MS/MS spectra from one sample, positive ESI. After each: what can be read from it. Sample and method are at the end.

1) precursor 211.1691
{"mz": [211.169,193.159,175.148,165.068,151.148,151.112,149.132,147.117,137.096,135.117,133.101,131.086,125.096,123.117,123.080,121.101,119.085,111.117,111.080,109.101,109.065,107.085,105.070,99.081,97.101,97.065,95.085,95.049,93.070,91.054,85.065,83.086,83.049,81.070,79.054,71.049], "intensity": [8,10,33,2,7,4,8,10,6,7,23,2,2,5,6,7,24,2,8,47,3,14,16,3,19,12,100,3,22,16,7,31,3,56,14,6], "assignment": ["C13H23O2+ precursor","C13H21O+ (loss of H2O)","C13H19+ (loss of 2 H2O)","","C11H19+ (loss of C2H4O2)","","C11H17+ (loss of C2H6O2)","C11H15+ (loss of C2H8O2)","C9H13O+ (loss of C4H10O)","C10H15+ (loss of C3H8O2)","C10H13+ (loss of C3H10O2)","","","C9H15+ (loss of C4H8O2)","C8H11O+ (loss of C5H12O)","C9H13+ (loss of C4H10O2)","","","C7H11O+ (loss of C6H12O)","C8H13+ (loss of C5H10O2)","","C8H11+ (loss of C5H12O2)","C8H9+ (loss of C5H14O2)","","C7H13+ (loss of C6H10O2)","C6H9O+ (loss of C7H14O)","C7H11+ (loss of C6H12O2)","","C7H9+ (loss of C6H14O2)","C7H7+ (loss of C6H16O2)","C5H9O+ (loss of C8H14O)","C6H11+ (loss of C7H12O2)","","C6H9+ (loss of C7H14O2)","C6H7+ (loss of C7H16O2)","C4H7O+ (loss of C9H16O)"]}
Annotation: Probably FA 13:1;O, C13H24O3, as [M+H-H2O]+. Observed at 10.5 min.

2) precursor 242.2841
{"mz": [242.284,85.101,71.086], "intensity": [100,18,26], "assignment": ["C16H36N+ precursor","C6H13+ (loss of C10H23N)","C5H11+ (loss of C11H25N)"]}
Annotation: Composition C16H36N+; not identified further. Likely class: Organonitrogen compounds. Observed at 10.5 min.

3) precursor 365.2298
{"mz": [365.231,352.187,351.185,335.188,334.176,333.173,284.125,283.121,269.105,265.111,248.089,247.085,230.078,229.075,159.117,151.112,149.133,135.117,133.101,125.096,121.101,119.086,109.101,107.085,105.070,99.080,97.101,95.085,93.070,91.054,83.086,82.073,81.070,79.054,71.086,71.049], "intensity": [100,9,9,3,5,5,6,12,3,2,3,6,5,13,3,3,2,3,2,5,3,3,3,4,4,13,5,6,7,4,7,3,13,6,15,16], "assignment": ["C21H33O5+ precursor","","","","","","","","","","","","","","C12H15+","C10H15O+","C11H17+","C10H15+","C10H13+","C8H13O+","C9H13+","C9H11+","C8H13+","C8H11+","C8H9+","C6H11O+","C7H13+","C7H11+","C7H9+","C7H7+","C6H11+","","C6H9+","C6H7+","C5H11+","C4H7O+"]}
Annotation: Ion formula probably C21H33O5+. A better scan would help confirm this. Observed at 10.6 min.

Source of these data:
Organism or sample type: Solanum lycopersicum
Mass spectrometer: Q Exactive
Preparation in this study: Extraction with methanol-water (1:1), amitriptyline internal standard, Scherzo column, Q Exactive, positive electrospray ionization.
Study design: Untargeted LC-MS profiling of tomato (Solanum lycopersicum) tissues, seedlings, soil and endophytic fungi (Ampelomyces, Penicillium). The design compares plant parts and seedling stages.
Sample metadata: method: Scherzo column, positive ESI, Q Exactive; extract: methanol-water (1:1); material: Roots
Data set: Tomato Endophyte Positive Mode
Accession: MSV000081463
